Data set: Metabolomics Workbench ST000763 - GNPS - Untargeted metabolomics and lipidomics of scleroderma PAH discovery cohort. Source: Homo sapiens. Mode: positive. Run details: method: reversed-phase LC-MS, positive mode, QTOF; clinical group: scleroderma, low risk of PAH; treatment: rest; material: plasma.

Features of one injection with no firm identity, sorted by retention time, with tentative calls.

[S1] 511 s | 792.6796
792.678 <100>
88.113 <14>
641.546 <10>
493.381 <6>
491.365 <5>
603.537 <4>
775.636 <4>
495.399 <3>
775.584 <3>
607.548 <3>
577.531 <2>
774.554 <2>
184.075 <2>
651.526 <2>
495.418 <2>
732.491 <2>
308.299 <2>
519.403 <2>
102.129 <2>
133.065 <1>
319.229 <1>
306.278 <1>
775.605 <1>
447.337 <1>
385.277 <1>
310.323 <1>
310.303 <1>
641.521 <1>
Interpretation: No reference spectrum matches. No confident formula. Small ions: 102.129 C6H16N+, 88.113 C5H14N+.

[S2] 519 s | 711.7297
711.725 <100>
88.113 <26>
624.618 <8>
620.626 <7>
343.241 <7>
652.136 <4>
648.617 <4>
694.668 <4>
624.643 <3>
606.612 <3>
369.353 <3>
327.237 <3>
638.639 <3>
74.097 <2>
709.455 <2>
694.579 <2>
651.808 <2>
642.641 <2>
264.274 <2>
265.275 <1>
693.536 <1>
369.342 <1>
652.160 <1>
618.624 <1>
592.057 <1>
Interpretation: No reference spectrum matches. No confident formula. Small ions: 88.113 C5H14N+, 74.097 C4H12N+.

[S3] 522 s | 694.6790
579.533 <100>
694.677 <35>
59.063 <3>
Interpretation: Likely inorganic or metal-containing ion. Confidence 0.80.

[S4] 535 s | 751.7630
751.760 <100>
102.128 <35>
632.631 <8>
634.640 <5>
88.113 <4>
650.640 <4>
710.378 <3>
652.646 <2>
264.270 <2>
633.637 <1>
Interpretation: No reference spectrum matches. Formula candidates: C48H99N2O3+, score 0.27. Small ions: 102.128 C6H16N+, 88.113 C5H14N+.

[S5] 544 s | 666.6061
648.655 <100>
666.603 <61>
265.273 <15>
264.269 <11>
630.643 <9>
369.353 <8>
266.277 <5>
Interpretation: Best ion formula, uncertain: C45H78NO2+. What was isolated is the M+2 isotope of that ion.

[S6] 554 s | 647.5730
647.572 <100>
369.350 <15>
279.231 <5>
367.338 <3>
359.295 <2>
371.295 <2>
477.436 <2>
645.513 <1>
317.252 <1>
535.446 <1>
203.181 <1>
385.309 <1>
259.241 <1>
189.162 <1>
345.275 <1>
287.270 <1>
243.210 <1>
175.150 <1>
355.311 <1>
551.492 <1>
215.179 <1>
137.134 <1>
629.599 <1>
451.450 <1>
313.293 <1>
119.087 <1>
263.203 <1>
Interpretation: Peaks explained: 385.309 C26H41O2+, 371.295 C25H39O2+, 369.350 C27H45+, 367.338 C27H43+, 359.295 C24H39O2+, 279.231 C18H31O2+. Likely the lipid CE 18:3 (C45H74O2, [M+H]+). Confidence 0.89.

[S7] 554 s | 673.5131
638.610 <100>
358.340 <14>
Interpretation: Likely inorganic or metal-containing ion. Confidence 0.80.

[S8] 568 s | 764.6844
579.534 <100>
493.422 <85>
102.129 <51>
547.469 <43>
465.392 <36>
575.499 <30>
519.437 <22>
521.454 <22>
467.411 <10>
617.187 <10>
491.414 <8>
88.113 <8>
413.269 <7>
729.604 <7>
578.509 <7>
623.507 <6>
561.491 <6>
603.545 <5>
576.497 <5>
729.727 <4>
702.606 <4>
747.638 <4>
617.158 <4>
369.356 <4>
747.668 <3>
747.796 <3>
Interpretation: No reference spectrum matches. No confident formula. Small ions: 102.129 C6H16N+, 88.113 C5H14N+.

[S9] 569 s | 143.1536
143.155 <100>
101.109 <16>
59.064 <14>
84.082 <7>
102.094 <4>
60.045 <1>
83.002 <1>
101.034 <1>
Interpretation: Best ion formula, uncertain: C8H19N2+. This spectrum alone may not be enough to confirm it.

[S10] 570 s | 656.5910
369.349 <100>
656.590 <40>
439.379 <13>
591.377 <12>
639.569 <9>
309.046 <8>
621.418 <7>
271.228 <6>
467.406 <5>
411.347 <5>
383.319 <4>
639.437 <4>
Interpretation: Fragments: 639.569 C43H75O3+, 369.349 C27H45+, 271.228 C16H31O3+. Ion C43H78NO3+, likely [M+NH4]+ of C43H74O3; structure open. Confidence 0.74.

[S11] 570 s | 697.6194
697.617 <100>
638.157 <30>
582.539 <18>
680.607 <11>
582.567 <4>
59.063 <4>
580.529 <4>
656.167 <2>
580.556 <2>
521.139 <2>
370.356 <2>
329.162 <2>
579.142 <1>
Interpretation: Likely inorganic or metal-containing ion. A better scan would help confirm this. Confidence 0.78.

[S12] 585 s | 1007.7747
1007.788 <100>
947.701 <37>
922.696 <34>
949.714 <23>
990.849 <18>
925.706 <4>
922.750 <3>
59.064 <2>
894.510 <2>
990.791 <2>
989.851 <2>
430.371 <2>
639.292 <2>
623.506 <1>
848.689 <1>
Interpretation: Best ion formula, uncertain: C65H103N2O6+. Another ion of the same compound would help confirm this. Confidence 0.82.

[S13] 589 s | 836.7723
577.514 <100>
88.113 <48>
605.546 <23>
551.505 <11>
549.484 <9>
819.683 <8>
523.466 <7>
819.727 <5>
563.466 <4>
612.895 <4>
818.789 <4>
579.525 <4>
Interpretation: Best ion formula, uncertain: C52H102NO6+. A better scan would help confirm this.

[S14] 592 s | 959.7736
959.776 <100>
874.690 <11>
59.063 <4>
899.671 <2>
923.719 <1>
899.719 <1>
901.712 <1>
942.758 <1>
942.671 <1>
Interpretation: Best ion formula, uncertain: C61H103N2O6+. Another ion of the same compound would help confirm this. Confidence 0.66.

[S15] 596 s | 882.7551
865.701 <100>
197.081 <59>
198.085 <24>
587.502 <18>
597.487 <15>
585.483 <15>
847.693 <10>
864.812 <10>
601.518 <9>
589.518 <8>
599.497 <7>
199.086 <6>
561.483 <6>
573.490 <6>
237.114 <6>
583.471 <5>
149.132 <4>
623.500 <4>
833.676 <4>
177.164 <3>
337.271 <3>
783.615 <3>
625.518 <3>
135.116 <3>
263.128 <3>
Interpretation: Ion formula C56H100NO6+; adduct and structure open.

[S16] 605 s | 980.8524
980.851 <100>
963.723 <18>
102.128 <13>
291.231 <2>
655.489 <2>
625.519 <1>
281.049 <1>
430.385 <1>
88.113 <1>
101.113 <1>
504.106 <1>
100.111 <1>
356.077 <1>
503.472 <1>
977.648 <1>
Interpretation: Best ion formula, uncertain: C63H112NO6+. What was isolated is the M+2 isotope of that ion.

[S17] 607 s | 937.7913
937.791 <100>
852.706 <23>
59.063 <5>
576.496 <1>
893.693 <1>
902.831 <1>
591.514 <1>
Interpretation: Best ion formula, uncertain: C59H105N2O6+. Another ion of the same compound would help confirm this. Confidence 0.79.

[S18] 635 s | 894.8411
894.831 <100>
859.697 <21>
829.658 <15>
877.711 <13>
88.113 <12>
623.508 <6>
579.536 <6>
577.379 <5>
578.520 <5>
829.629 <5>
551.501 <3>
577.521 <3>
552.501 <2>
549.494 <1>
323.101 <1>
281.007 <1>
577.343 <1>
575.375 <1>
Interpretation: Best ion formula, uncertain: C56H112NO6+. A better scan would help confirm this.

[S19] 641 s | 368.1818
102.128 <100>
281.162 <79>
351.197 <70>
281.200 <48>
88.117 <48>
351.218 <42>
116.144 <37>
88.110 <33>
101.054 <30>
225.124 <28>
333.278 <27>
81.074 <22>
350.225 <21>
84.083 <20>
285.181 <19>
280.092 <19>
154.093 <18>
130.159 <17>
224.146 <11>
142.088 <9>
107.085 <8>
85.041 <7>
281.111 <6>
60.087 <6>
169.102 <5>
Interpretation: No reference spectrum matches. No confident formula. Small ions: 130.159 C8H20N+, 116.144 C7H18N+, 102.128 C6H16N+.
